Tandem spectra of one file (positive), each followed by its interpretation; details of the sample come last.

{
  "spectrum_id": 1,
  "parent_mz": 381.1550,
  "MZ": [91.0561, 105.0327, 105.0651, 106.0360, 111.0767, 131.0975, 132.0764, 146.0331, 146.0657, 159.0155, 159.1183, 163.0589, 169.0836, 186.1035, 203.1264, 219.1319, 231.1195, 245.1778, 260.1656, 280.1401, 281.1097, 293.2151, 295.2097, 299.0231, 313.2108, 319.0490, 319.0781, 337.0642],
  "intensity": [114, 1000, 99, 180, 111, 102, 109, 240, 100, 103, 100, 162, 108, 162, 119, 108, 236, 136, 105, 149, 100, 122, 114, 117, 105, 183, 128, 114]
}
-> Candidate ion formulas, none certain: C20H21N4O4+ (score 0.09, explains 69%). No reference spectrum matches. tR 5.2 min.

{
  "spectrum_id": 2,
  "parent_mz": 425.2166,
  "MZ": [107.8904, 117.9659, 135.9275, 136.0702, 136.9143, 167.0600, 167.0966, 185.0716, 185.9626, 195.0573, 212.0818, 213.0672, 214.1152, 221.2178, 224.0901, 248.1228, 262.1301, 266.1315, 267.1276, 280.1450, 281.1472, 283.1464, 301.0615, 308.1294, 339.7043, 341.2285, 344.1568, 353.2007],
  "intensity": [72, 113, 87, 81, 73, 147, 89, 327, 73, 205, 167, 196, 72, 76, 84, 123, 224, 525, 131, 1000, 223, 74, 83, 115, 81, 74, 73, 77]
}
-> Likely formula C23H28N4O4 ([M+H]+, ion C23H29N4O4+). Class: Carboxylic acids and derivatives. This scan alone may not settle the call. tR 6.1 min.
Ranked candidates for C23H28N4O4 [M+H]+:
- 0.20 CC(C)CC(NC(=O)c1cc2c(cn1)[nH]c1ccccc12)C(=O)NC(C(=O)O)C(C)C
- 0.17 CCC(C)C(NC(=O)c1cc2c(cn1)[nH]c1ccccc12)C(=O)NC(C(=O)O)C(C)C
- 0.63 something else
Assigned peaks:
- 353.2007 C20H25N4O2+ (C3H4O2 lost)
- 344.1568 C18H22N3O4+ (C5H7N lost)
- 308.1294 C19H18NO3+
- 280.1450 C17H18N3O+
- 266.1315 C16H16N3O+
- 224.0901 C11H14NO4+
- 213.0672 C12H9N2O2+
- 212.0818 C12H10N3O+
- 195.0573 C12H7N2O+
- 185.0716 C11H9N2O+
- 167.0600 C11H7N2+
- 136.0702 C3H10N3O3+

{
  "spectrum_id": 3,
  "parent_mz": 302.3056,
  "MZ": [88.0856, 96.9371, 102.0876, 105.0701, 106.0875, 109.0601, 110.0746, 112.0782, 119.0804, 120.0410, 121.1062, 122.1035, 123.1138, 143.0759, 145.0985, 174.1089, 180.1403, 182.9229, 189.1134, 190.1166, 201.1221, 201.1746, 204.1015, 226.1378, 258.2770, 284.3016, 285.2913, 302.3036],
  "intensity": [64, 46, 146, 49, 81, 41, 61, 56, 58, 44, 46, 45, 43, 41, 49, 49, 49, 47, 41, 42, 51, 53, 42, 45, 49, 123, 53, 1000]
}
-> Tentative composition C18H40NO2+. tR 6.0 min.

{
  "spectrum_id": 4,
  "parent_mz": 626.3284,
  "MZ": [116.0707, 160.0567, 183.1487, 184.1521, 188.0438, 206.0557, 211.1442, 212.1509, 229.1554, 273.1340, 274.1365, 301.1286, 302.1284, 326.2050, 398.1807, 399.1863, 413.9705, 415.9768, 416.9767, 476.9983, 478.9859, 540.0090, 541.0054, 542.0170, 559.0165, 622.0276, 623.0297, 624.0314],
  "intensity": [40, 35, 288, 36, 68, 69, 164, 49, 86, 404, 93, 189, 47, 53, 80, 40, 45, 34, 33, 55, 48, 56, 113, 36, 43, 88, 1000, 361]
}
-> Likely formula C31H43N7O7 ([M+H]+, ion C31H44N7O7+). Much of the strong signal is not assigned to this ion. tR 4.7 min.

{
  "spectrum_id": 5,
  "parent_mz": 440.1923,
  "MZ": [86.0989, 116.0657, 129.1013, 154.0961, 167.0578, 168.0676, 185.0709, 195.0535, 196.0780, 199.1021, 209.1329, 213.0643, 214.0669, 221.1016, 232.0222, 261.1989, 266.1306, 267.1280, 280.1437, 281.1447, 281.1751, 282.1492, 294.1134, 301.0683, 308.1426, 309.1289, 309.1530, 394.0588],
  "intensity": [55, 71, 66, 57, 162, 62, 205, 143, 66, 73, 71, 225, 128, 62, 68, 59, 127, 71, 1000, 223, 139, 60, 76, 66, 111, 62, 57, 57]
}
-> Likely formula C22H25N5O5 ([M+H]+, ion C22H26N5O5+). This scan alone may not settle the call. tR 5.1 min.
Ranked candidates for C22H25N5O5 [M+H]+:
- 0.13 CC(C)CC(NC(=O)c1cc2c(cn1)[nH]c1ccccc12)C(=O)NC(CC(N)=O)C(=O)O (in silico)
- 0.87 something else
Assigned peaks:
- 309.1530 C14H21N4O4+
- 308.1426 C18H18N3O2+
- 294.1134 C18H16NO3+
- 266.1306 C16H16N3O+
- 232.0222 C11H6NO5+
- 221.1016 C10H13N4O2+
- 209.1329 C16H17+
- 199.1021 C4H15N4O5+
- 196.0780 C13H10NO+
- 185.0709 C11H9N2O+
- 154.0961 C7H12N3O+
- 129.1013 C6H13N2O+

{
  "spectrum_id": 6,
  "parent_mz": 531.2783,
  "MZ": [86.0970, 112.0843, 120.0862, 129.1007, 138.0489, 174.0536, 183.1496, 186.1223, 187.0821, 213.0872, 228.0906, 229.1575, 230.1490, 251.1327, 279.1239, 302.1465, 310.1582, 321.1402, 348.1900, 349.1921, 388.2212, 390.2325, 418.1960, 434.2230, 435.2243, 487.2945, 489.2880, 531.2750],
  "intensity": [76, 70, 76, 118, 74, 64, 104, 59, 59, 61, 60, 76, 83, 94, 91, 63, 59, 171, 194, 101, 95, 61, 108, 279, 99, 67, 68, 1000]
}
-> Likely formula C25H40N4O7 ([M+Na]+, ion C25H40N4NaO7+). This scan alone may not settle the call. tR 4.7 min.
Assigned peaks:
- 531.2750 precursor
- 487.2945 C24H40N4NaO5+ (CO2 lost)
- 434.2230 C20H33N3NaO6+ (C5H7NO lost)
- 310.1582 C11H24N3O7+
- 302.1465 C14H21N3NaO3+
- 251.1327 C8H19N4O5+
- 183.1496 C10H19N2O+
- 129.1007 C6H13N2O+
- 112.0843 C3H11N3Na+
- 86.0970 C5H12N+

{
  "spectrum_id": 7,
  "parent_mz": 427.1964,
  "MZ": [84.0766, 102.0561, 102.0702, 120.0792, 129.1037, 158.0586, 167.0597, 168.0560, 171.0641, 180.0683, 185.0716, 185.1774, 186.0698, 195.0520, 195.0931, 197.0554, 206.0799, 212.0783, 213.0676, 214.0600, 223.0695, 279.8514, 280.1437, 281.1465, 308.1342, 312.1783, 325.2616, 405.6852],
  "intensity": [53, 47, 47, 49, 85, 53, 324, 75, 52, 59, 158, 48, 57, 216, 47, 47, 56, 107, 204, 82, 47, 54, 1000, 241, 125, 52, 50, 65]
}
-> Tentative composition C22H27N4O5+. tR 5.4 min.
Ranked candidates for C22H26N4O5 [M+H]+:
- 0.07 CC(C)CC(NC(=O)c1cc2c(cn1)[nH]c1ccccc12)C(=O)NC(C(=O)O)C(C)O
- 0.07 CCC(C)C(NC(=O)c1cc2c(cn1)[nH]c1ccccc12)C(=O)NC(C(=O)O)C(C)O
- 0.86 something else
Assigned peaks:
- 280.1437 C17H18N3O+
- 223.0695 C10H11N2O4+
- 214.0600 C11H8N3O2+
- 195.0931 C13H11N2+
- 195.0520 C7H7N4O3+
- 185.0716 C11H9N2O+
- 168.0560 C10H6N3+
- 167.0597 C11H7N2+
- 129.1037 C6H13N2O+
- 120.0792 C8H10N+
- 102.0561 C4H8NO2+

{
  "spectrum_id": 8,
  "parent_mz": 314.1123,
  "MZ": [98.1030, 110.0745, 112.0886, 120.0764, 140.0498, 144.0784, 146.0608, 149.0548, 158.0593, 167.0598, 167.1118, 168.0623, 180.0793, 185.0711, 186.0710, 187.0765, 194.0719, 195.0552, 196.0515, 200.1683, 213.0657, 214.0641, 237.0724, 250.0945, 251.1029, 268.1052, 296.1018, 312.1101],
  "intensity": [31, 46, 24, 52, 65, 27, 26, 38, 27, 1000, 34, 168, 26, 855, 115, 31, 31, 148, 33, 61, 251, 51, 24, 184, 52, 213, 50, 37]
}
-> [M+H]+ of C16H15N3O4; best candidate, uncertain: CC(O)C(NC(=O)c1cc2c(cn1)[nH]c1ccccc12)C(=O)O. tR 4.6 min.
Ranked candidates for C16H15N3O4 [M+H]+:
- 0.59 CC(O)C(NC(=O)c1cc2c(cn1)[nH]c1ccccc12)C(=O)O
- 0.04 CC(O)C(NC(=O)c1nccc2c1[nH]c1ccccc12)C(=O)O (in silico)
- 0.37 something else
Assigned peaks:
- 296.1018 C16H14N3O3+ (H2O lost)
- 268.1052 C15H14N3O2+ (CH2O2 lost)
- 213.0657 C12H9N2O2+
- 195.0552 C12H7N2O+
- 185.0711 C11H9N2O+
- 167.0598 C11H7N2+
- 140.0498 C10H6N+

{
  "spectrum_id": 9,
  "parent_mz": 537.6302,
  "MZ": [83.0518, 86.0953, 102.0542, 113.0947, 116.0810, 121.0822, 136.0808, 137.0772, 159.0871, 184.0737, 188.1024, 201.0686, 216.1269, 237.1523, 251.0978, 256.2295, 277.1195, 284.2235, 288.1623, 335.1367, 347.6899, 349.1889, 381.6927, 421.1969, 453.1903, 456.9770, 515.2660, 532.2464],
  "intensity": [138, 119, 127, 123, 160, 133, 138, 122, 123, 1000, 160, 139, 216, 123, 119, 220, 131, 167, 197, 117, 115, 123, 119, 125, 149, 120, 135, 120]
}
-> Low-mass fragments fit 102.0542 C4H8NO2+, 86.0953 C5H12N+. Formula: undetermined. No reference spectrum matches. tR 5.6 min.

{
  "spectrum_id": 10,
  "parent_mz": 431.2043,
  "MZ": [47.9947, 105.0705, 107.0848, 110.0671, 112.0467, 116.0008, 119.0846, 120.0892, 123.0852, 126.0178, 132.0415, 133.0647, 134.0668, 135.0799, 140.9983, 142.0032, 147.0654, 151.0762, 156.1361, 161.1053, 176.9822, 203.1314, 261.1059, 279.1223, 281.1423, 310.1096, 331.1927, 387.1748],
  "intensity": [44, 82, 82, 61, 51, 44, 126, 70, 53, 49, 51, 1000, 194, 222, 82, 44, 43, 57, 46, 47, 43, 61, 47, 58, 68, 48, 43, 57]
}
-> Tentative composition C24H31O7+. tR 5.9 min.
Assigned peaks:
- 331.1927 C20H27O4+
- 279.1223 C15H19O5+
- 151.0762 C9H11O2+
- 147.0654 C6H11O4+
- 135.0799 C9H11O+
- 133.0647 C9H9O+
- 119.0846 C9H11+
- 107.0848 C8H11+
- 105.0705 C8H9+

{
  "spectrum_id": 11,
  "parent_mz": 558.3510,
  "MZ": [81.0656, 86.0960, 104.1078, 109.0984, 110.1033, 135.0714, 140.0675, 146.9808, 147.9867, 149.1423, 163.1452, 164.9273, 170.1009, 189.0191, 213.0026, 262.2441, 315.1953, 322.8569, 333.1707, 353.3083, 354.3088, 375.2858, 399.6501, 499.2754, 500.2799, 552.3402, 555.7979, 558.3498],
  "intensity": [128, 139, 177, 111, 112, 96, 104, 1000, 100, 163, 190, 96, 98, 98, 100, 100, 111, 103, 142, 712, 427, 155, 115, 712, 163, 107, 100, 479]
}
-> Tentatively the lipid LPC 19:1 (C27H54NO7P, [M+Na]+). tR 6.9 min.
Assigned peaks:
- 558.3498 precursor
- 499.2754 C24H45NaO7P+ (C3H9N lost)
- 315.1953 C13H32O6P+
- 146.9808 C2H5NaO4P+
- 140.0675 C5H11NNaO2+
- 104.1078 C5H14NO+
- 86.0960 C5H12N+

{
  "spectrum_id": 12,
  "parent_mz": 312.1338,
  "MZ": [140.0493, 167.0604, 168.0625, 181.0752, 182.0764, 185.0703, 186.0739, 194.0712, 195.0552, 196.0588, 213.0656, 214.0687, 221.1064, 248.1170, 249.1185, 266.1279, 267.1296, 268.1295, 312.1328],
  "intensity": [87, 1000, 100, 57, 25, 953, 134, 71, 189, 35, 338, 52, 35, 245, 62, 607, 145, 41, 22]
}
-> [M+H]+ of C17H17N3O3; best candidate, uncertain: CC(C)C(NC(=O)c1cc2c(cn1)[nH]c1ccccc12)C(=O)O. tR 5.6 min.
Ranked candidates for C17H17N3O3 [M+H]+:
- 0.58 CC(C)C(NC(=O)c1cc2c(cn1)[nH]c1ccccc12)C(=O)O
- 0.05 CC(C)C(NC(=O)c1nccc2c1[nH]c1ccccc12)C(=O)O (in silico)
- 0.37 something else
Assigned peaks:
- 312.1328 precursor
- 266.1279 C16H16N3O+ (CH2O2 lost)
- 248.1170 C16H14N3+ (CH2O2 + H2O lost)
- 213.0656 C12H9N2O2+ (C5H9NO lost)
- 195.0552 C12H7N2O+
- 194.0712 C12H8N3+
- 185.0703 C11H9N2O+
- 181.0752 C12H9N2+
- 167.0604 C11H7N2+
- 140.0493 C10H6N+

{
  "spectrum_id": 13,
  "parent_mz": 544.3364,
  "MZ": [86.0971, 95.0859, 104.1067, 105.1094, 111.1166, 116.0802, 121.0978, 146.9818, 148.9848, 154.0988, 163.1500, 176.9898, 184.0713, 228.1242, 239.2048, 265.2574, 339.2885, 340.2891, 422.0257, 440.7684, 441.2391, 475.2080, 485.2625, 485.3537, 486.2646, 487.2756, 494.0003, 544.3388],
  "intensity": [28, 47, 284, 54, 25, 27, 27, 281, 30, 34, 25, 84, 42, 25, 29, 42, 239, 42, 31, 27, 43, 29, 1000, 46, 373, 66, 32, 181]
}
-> Likely formula C26H52NO7P ([M+Na]+, ion C26H52NNaO7P+). Class: Glycerophospholipids. tR 6.7 min.
Assigned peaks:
- 544.3388 precursor
- 487.2756 C23H45NaO7P+ (C3H7N lost)
- 485.2625 C23H43NaO7P+ (C3H9N lost)
- 441.2391 C21H39NaO6P+
- 146.9818 C2H5NaO4P+
- 104.1067 C5H14NO+
- 95.0859 C7H11+

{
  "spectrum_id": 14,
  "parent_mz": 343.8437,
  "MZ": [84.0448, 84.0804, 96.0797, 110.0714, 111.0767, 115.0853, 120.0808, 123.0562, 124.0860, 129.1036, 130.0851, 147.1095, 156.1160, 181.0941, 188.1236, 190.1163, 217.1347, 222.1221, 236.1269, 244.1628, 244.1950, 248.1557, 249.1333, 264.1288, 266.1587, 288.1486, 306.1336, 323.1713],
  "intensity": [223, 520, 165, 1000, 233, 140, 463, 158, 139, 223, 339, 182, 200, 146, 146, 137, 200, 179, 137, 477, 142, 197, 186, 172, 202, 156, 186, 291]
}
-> Low-mass fragments fit 115.0853 C5H11N2O+, 84.0804 C5H10N+. Commonly read as 84.0804 (lysine or pipecolate immonium), though other structures fit. Formula: undetermined. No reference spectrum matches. tR 4.6 min.

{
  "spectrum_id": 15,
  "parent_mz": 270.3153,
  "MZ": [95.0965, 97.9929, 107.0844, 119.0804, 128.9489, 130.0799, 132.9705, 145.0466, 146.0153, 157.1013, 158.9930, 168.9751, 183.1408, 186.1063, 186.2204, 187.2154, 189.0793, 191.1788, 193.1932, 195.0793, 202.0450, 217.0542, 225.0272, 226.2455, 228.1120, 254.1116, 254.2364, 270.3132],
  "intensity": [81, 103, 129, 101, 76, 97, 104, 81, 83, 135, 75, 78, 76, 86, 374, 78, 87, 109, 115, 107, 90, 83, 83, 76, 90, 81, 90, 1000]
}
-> Tentative composition C18H40N+. tR 6.2 min.

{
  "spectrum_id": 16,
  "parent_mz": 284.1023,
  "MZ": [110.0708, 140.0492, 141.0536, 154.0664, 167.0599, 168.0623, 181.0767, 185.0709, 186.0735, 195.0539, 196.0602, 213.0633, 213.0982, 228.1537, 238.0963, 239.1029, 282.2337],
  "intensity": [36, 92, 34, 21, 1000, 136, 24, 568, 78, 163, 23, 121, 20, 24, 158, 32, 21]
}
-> [M+H]+ of C15H13N3O3; best candidate, uncertain: 2-(9H-pyrido[3,4-b]indole-3-carbonylamino)propanoic acid, CC(NC(=O)c1cc2c(cn1)[nH]c1ccccc12)C(=O)O. Class: Indoles and derivatives. tR 4.9 min.
Ranked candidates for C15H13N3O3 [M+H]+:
- 0.50 2-(9H-pyrido[3,4-b]indole-3-carbonylamino)propanoic acid, CC(NC(=O)c1cc2c(cn1)[nH]c1ccccc12)C(=O)O
- 0.08 CC(NC(=O)c1nccc2c1[nH]c1ccccc12)C(=O)O (in silico)
- 0.42 something else
Assigned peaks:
- 238.0963 C14H12N3O+ (CH2O2 lost)
- 195.0539 C12H7N2O+ (C3H7NO2 lost)
- 185.0709 C11H9N2O+ (C4H5NO2 lost)
- 167.0599 C11H7N2+
- 140.0492 C10H6N+

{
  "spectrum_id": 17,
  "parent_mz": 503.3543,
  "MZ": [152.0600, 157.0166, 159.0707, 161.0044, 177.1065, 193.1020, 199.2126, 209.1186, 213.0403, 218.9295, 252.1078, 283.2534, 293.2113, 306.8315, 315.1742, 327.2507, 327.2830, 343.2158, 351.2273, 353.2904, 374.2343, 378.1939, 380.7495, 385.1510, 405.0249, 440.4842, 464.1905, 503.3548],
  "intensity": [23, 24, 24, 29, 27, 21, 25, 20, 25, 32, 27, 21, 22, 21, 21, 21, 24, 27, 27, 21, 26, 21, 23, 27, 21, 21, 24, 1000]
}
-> Tentative composition C25H52NaO8+. This ion alone may not settle the call. tR 7.0 min.

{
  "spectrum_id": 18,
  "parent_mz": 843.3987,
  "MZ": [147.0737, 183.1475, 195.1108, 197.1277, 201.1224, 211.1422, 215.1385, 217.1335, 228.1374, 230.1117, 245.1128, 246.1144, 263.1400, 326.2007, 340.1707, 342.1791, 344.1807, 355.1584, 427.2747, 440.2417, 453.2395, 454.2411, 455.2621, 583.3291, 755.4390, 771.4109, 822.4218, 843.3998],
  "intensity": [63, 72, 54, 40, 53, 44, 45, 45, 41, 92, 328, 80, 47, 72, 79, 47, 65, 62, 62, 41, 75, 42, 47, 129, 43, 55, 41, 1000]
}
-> Likely formula C41H56N8O10 ([M+Na]+, ion C41H56N8NaO10+). This ion alone may not settle the call. tR 4.5 min.

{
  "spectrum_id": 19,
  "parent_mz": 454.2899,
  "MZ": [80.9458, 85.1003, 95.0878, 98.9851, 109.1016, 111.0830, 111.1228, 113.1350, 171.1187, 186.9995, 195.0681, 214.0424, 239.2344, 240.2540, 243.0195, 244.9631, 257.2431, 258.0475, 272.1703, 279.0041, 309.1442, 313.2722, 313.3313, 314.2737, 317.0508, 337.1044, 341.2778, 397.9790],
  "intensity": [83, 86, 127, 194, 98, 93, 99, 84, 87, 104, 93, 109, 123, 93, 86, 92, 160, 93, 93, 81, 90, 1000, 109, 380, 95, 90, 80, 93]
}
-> Tentatively the lipid LPE 16:0 (C21H44NO7P, [M+H]+). tR 6.4 min.
Assigned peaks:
- 313.2722 C19H37O3+
- 309.1442 C13H26O6P+
- 239.2344 C16H31O+
- 186.9995 C3H8O7P+
- 171.1187 C13H15+
- 109.1016 C8H13+
- 98.9851 H4O4P+
- 85.1003 C6H13+

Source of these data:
Source given for the study: environmental samples
MS platform: maXis
Preparation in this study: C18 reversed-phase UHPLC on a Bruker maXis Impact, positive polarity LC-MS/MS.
Setting: cave
Material: bacterial isolate
Data set: Cave Bacteria Metabolic Profiling
Repository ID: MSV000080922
